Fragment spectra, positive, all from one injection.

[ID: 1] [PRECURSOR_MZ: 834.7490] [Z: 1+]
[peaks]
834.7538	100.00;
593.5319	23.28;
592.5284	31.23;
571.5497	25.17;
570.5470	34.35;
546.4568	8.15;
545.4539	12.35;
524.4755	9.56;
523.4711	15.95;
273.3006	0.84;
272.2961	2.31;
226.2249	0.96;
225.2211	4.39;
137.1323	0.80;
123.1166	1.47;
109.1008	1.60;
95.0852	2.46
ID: Ion formula probably C52H100NO6+. This scan alone may not settle the call. Observed at 1660 s.

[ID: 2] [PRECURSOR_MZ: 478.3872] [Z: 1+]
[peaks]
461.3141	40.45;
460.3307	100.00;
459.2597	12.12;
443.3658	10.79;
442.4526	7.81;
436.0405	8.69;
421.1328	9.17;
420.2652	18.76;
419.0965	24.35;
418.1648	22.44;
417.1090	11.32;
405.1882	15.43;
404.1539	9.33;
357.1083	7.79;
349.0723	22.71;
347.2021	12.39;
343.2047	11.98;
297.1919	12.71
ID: Ion formula probably C29H52NO4+. Some main peaks are unassigned, so the spectrum may be mixed. Observed at 1620 s.

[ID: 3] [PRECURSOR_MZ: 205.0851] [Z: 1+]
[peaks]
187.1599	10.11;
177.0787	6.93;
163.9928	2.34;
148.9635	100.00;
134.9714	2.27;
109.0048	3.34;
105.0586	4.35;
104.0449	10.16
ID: Ion formula probably C12H13O3+. This scan alone may not settle the call. Some main peaks are unassigned, so the spectrum may be mixed. Observed at 1624 s.

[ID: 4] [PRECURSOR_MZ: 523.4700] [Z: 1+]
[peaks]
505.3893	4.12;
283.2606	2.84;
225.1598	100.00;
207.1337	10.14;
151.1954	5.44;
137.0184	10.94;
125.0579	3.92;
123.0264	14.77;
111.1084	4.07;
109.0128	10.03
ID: The ion is C33H63O4+. This scan alone may not settle the call. Some main peaks are unassigned, so the spectrum may be mixed. Observed at 1663 s.

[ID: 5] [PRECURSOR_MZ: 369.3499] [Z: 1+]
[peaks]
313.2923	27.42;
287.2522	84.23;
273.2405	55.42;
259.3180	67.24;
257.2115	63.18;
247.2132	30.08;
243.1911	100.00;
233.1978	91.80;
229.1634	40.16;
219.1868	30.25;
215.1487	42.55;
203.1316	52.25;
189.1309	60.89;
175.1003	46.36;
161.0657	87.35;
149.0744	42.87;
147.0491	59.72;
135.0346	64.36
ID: The ion is C27H45+. This scan alone may not settle the call. Some main peaks are unassigned, so the spectrum may be mixed. Observed at 1670 s.

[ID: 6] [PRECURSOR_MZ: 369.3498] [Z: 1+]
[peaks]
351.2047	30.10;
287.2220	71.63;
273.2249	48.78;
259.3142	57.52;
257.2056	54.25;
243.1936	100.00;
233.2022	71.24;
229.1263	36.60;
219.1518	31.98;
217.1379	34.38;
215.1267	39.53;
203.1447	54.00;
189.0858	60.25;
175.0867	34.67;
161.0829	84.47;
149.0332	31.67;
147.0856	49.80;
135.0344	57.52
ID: The ion is C27H45+. This scan alone may not settle the call. Some main peaks are unassigned, so the spectrum may be mixed. Observed at 1636 s.

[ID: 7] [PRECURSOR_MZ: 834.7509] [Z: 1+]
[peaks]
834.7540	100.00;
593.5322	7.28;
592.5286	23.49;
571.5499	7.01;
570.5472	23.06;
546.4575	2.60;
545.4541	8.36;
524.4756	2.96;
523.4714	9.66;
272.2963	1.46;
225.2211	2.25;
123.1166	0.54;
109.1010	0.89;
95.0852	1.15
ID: Ion formula probably C52H100NO6+. This scan alone may not settle the call. Observed at 1651 s.

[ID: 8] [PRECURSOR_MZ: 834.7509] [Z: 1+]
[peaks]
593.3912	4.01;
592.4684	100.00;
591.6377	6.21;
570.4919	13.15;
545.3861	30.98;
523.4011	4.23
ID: Ion formula probably C52H100NO6+. Observed at 1651 s.
Peaks:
  592.4684 C36H64O6+•

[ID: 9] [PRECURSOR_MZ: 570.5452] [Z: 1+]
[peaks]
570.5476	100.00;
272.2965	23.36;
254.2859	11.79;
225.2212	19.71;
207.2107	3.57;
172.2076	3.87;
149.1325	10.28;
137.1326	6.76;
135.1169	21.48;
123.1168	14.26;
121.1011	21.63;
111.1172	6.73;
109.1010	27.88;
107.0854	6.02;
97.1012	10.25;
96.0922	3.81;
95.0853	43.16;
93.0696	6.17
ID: Small ions: 149.1325 C11H17+, 137.1326 C10H17+, 135.1169 C10H15+, 123.1168 C9H15+, 121.1011 C9H13+, 111.1172 C8H15+, 109.1010 C8H13+, 107.0854 C8H11+, 97.1012 C7H13+, 95.0853 C7H11+, 93.0696 C7H9+. Observed at 1652 s.

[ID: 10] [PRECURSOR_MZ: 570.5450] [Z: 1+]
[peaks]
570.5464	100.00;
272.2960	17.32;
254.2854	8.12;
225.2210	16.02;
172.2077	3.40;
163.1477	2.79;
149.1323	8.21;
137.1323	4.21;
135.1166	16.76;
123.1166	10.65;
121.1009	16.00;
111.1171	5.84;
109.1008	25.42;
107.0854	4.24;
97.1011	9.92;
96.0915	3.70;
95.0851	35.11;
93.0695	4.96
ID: Small ions: 163.1477 C12H19+, 149.1323 C11H17+, 137.1323 C10H17+, 135.1166 C10H15+, 123.1166 C9H15+, 121.1009 C9H13+, 111.1171 C8H15+, 109.1008 C8H13+, 107.0854 C8H11+, 97.1011 C7H13+, 95.0851 C7H11+, 93.0695 C7H9+. Observed at 1668 s.

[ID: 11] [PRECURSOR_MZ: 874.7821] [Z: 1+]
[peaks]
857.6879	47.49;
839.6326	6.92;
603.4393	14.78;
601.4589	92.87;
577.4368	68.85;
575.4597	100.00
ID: The ion is C55H104NO6+. This scan alone may not settle the call. Observed at 1657 s.

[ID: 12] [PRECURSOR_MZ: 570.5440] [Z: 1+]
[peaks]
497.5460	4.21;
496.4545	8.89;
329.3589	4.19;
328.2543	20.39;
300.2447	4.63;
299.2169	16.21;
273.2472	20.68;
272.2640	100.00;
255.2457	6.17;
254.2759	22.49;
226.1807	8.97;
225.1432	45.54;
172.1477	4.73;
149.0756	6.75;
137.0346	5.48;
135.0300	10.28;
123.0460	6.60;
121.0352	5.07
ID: Ion formula probably C35H72NO4+. Observed at 1660 s.

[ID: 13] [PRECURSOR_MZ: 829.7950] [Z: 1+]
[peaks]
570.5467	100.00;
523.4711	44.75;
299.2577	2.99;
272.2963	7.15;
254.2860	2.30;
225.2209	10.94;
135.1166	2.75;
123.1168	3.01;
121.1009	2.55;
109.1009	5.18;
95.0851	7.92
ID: Small ions: 109.1009 C8H13+, 95.0851 C7H11+. Observed at 1673 s.

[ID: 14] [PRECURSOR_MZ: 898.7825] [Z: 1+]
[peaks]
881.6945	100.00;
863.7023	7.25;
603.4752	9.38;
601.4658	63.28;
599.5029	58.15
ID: The ion is C57H104NO6+. This scan alone may not settle the call. Observed at 1635 s.

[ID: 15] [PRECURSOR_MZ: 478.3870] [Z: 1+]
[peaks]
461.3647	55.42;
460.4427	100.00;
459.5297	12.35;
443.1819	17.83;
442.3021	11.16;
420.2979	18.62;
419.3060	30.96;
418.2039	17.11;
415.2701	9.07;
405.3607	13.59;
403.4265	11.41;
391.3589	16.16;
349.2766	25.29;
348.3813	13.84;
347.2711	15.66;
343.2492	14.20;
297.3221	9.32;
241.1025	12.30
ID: Ion formula probably C29H52NO4+. Observed at 1647 s.

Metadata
Acquired on: LTQ Velos ETD
Study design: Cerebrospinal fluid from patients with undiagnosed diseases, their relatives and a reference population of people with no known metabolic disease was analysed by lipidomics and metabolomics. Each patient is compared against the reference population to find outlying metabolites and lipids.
Run type: pooled QC
Method: LC-MS/MS lipidomics, positive mode
Study: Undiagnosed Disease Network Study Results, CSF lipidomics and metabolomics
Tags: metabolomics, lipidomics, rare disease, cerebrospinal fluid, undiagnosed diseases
